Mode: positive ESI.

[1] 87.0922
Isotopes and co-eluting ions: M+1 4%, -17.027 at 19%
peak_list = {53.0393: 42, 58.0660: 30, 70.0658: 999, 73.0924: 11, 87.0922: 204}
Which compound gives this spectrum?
Likely formula C4H10N2 ([M+H]+, ion C4H11N2+). Observed at 1014 s. Energy setting: 35.
Annotated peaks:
70.0658 C4H8N+ (loss of NH3)
87.0922 C4H11N2+ precursor
Ranked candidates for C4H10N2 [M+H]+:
2-methylprop-1-ene-1,1-diamine, CC(C)=C(N)N (0.11)
1-imino-2-methylpropan-2-amine, CC(C)(N)C=N (0.04)
but-3-ene-1,1-diamine, C=CCC(N)N (0.04)
2-(methylideneamino)propan-2-amine, C=NC(C)(C)N (0.04)
pyrrolidin-3-amine, NC1CCNC1 (0.03)
not listed (0.74)

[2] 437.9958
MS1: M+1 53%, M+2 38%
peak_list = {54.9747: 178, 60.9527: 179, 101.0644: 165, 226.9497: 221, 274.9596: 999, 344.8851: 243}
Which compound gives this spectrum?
Likely inorganic or metal-containing ion. Observed at 1015 s. Energy setting: 35.

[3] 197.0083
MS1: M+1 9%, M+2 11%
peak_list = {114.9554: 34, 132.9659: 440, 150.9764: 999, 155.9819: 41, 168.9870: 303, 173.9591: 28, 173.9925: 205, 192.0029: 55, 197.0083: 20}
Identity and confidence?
Likely inorganic or metal-containing ion. Observed at 1017 s. Energy setting: 35.

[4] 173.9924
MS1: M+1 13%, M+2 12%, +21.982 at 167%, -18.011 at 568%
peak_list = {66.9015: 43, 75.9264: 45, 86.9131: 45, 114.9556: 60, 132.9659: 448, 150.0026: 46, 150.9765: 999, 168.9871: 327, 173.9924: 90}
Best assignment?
Likely inorganic or metal-containing ion. Observed at 1018 s. Energy setting: 35.

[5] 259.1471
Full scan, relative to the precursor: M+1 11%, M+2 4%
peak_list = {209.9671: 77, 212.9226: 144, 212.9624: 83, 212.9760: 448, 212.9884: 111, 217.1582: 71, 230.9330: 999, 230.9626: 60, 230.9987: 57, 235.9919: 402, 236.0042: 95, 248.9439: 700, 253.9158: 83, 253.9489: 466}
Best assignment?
Likely inorganic or metal-containing ion. Observed at 1020 s. Energy setting: 35.

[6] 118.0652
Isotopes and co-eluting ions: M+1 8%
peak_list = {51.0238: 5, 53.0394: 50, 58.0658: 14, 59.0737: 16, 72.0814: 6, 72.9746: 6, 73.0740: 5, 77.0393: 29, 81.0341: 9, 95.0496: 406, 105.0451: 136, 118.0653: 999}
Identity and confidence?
Best ion formula, uncertain: C8H8N+. Observed at 1021 s. Energy setting: 35.

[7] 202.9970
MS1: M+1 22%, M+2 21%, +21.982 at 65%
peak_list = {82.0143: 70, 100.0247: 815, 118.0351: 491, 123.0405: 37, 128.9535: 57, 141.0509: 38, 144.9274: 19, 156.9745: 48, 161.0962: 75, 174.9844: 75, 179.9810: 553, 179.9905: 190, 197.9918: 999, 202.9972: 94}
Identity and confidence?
Likely magnesium adduct ion: MgC4H7N2O4S+. Observed at 1022 s. Energy setting: 35.

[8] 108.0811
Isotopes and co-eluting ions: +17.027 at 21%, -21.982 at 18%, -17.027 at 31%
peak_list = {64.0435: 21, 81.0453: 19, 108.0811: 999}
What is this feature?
Best ion formula, uncertain: C7H10N+. Possibly formed in the source. Observed at 1022 s. Energy setting: 35.

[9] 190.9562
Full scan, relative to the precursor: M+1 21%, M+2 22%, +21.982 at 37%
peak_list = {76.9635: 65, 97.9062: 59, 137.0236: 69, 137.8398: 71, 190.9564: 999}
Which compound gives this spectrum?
Likely inorganic or metal-containing ion. Observed at 1023 s. Energy setting: 35.

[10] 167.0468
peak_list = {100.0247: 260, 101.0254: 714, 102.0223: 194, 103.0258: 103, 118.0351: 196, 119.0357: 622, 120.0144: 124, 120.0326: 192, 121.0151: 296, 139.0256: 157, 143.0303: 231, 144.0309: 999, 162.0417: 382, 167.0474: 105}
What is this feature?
Formula: undetermined. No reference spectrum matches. The spectrum may be mixed. Observed at 1025 s. Energy setting: 35.

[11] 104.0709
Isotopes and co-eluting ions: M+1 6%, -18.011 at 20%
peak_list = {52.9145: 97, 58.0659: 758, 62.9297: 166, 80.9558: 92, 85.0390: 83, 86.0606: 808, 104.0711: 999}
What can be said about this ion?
[M+H]+ of C4H9NO2; a weak lead is 3-aminoisobutanoic acid, CC(CN)C(=O)O or something close to it. Observed at 1026 s. Energy setting: 35.
Annotated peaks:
58.0659 C3H8N+ (loss of CH2O2)
86.0606 C4H8NO+ (loss of H2O)
104.0711 C4H10NO2+ precursor
Ranked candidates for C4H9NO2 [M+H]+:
3-aminoisobutanoic acid, CC(CN)C(=O)O (0.35)
not listed (0.65)

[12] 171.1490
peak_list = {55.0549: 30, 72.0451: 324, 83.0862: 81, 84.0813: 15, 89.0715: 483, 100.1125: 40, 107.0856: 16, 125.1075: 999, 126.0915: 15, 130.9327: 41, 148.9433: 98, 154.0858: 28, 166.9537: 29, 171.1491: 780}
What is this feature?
[M+H-H2O]+ of C9H20N2O2; best candidate, uncertain: Nepsilon,nepsilon,nepsilon-trimethyllysine, C[N+](C)(C)CCCCC(N)C(=O)[O-]. This ion alone may not settle the call. The spectrum may be mixed. Observed at 1026 s. Energy setting: 35.
Annotated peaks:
72.0451 C3H6NO+ (loss of C6H13N)
83.0862 C6H11+ (loss of C3H8N2O)
89.0715 C3H9N2O+ (loss of C6H10)
125.1075 C7H13N2+ (loss of C2H6O)
171.1491 C9H19N2O+ precursor

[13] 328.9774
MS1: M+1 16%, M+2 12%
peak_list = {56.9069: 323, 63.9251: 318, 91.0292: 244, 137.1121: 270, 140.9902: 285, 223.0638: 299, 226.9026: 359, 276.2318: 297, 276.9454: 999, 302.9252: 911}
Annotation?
Likely inorganic or metal-containing ion. A better scan would help confirm this. Observed at 1027 s. Energy setting: 35.

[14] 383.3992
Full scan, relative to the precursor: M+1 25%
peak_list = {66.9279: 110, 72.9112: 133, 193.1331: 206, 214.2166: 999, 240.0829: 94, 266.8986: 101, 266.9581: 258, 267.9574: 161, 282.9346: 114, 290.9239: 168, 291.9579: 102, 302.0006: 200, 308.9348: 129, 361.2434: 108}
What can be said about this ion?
Best ion formula, uncertain: C24H51N2O+. Much of the strong signal is not assigned to this ion. Observed at 1027 s. Energy setting: 35.

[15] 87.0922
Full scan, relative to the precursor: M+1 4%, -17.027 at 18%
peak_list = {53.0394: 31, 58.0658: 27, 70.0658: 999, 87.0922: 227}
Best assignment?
Likely formula C4H10N2 ([M+H]+, ion C4H11N2+). Observed at 1029 s. Energy setting: 35.
Annotated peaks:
70.0658 C4H8N+ (loss of NH3)
87.0922 C4H11N2+ precursor
Ranked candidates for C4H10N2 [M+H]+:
2-methylprop-1-ene-1,1-diamine, CC(C)=C(N)N (0.11)
1-imino-2-methylpropan-2-amine, CC(C)(N)C=N (0.04)
but-3-ene-1,1-diamine, C=CCC(N)N (0.04)
2-(methylideneamino)propan-2-amine, C=NC(C)(C)N (0.04)
pyrrolidin-3-amine, NC1CCNC1 (0.03)
not listed (0.74)

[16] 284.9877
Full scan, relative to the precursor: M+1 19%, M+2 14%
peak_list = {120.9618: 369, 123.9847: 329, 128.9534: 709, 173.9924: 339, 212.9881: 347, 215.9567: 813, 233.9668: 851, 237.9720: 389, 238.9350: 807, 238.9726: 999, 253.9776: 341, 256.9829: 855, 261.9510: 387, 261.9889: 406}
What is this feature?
Likely inorganic or metal-containing ion. Observed at 1029 s. Energy setting: 35.

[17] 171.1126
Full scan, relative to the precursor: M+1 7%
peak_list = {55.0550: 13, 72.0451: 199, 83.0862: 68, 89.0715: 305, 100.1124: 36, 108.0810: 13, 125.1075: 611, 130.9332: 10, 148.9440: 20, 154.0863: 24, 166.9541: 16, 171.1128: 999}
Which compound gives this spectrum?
Likely formula C8H14N2O2 ([M+H]+, ion C8H15N2O2+). Likely class: Carboxylic acids and derivatives. Observed at 1030 s. Energy setting: 35.
Annotated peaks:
72.0451 C3H6NO+ (loss of C5H9NO)
83.0862 C6H11+ (loss of C2H4N2O2)
89.0715 C3H9N2O+ (loss of C5H6O)
100.1124 C6H14N+ (loss of C2HNO2)
125.1075 C7H13N2+ (loss of CH2O2)
171.1128 C8H15N2O2+ precursor

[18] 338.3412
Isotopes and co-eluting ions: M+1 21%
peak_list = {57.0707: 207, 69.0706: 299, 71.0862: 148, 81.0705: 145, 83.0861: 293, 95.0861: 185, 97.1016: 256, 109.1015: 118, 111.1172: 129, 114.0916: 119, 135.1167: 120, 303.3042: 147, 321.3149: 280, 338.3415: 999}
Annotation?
Likely formula C22H43NO ([M+H]+, ion C22H44NO+). Likely class: Fatty Acyls. Observed at 1030 s. Energy setting: 35.
Annotated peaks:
57.0707 C4H9+
69.0706 C5H9+
71.0862 C5H11+
81.0705 C6H9+
83.0861 C6H11+
95.0861 C7H11+
97.1016 C7H13+
109.1015 C8H13+
111.1172 C8H15+
114.0916 C6H12NO+
135.1167 C10H15+
338.3415 C22H44NO+ precursor

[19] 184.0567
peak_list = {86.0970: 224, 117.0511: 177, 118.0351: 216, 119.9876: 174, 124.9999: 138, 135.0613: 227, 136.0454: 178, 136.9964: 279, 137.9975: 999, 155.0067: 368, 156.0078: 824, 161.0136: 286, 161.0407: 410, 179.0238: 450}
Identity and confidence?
Formula: undetermined. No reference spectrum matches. The spectrum may be mixed. Observed at 1031 s. Energy setting: 35.

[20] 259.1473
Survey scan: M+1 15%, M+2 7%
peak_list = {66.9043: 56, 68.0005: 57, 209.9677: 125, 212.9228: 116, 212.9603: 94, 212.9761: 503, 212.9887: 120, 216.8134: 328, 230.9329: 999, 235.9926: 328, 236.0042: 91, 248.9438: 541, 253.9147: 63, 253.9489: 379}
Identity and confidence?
Likely inorganic or metal-containing ion. Observed at 1031 s. Energy setting: 35.

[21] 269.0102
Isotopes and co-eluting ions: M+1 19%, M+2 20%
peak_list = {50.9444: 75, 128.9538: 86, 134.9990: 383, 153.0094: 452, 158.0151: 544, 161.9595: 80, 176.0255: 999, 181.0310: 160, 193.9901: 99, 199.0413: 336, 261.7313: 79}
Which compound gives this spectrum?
Likely metal adduct ion. Observed at 1031 s. Energy setting: 35.

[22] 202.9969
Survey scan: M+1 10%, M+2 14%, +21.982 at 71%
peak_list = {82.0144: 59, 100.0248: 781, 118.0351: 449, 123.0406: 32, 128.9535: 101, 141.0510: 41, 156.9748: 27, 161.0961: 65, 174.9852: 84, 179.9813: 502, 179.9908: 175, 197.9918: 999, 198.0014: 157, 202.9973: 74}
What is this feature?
Likely magnesium adduct ion: MgC4H7N2O4S+. Observed at 1035 s. Energy setting: 35.

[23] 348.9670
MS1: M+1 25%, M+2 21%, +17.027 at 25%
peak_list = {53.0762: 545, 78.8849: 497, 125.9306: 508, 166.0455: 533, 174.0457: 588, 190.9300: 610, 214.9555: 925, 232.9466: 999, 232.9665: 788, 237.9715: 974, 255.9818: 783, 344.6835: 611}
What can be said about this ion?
Likely inorganic or metal-containing ion. Observed at 1035 s. Energy setting: 35.

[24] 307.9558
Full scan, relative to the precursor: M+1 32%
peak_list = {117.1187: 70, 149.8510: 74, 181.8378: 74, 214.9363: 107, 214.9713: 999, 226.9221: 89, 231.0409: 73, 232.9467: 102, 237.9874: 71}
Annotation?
Likely inorganic or metal-containing ion. Observed at 1038 s. Energy setting: 35.

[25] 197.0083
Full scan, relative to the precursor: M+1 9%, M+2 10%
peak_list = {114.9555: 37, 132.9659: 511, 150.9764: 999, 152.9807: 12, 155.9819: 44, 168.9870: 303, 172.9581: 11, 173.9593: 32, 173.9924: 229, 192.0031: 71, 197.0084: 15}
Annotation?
Likely inorganic or metal-containing ion. Observed at 1040 s. Energy setting: 35.

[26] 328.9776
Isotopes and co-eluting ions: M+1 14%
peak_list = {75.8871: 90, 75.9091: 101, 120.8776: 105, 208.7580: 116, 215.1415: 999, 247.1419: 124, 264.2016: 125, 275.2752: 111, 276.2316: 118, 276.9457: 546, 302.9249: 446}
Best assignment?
Likely inorganic or metal-containing ion. A better scan would help confirm this. Observed at 1040 s. Energy setting: 35.

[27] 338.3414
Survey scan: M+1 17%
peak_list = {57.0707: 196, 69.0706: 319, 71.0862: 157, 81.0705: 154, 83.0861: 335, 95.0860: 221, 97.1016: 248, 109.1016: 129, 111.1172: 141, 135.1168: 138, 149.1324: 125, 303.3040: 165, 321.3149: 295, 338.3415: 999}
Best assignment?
Likely the lipid FA 22:1 amide (C22H43NO, [M+H]+). Observed at 1041 s. Energy setting: 35.
Annotated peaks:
57.0707 C4H9+
69.0706 C5H9+
71.0862 C5H11+
81.0705 C6H9+
83.0861 C6H11+
95.0860 C7H11+
97.1016 C7H13+
109.1016 C8H13+
111.1172 C8H15+
135.1168 C10H15+
149.1324 C11H17+ (loss of C11H27NO)
338.3415 C22H44NO+ precursor

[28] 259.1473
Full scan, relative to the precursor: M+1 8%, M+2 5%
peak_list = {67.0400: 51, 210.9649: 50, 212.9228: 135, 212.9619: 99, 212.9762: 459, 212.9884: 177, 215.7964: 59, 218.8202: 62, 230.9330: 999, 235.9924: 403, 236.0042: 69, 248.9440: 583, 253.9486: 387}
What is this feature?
Likely inorganic or metal-containing ion. Observed at 1043 s. Energy setting: 35.

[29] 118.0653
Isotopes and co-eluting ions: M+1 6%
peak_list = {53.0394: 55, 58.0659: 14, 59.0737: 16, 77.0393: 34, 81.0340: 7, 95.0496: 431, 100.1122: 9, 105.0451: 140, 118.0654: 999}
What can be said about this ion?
Best ion formula, uncertain: C8H8N+. Observed at 1044 s. Energy setting: 35.

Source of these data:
Acquired on: Q Exactive
Preparation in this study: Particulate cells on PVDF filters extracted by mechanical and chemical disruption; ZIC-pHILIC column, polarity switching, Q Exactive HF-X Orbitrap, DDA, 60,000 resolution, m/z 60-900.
Latitude and longitude as deposited: 48.15 N, 123.01 W
Treatment: 13C7,15N-labelled homarine
Setting: Puget Sound seawater, 8 m depth, summer
Dose: 90 nM
Material: marine particulate matter on filter
Time: 48 hours
Method: HILIC positive mode DDA
Dataset: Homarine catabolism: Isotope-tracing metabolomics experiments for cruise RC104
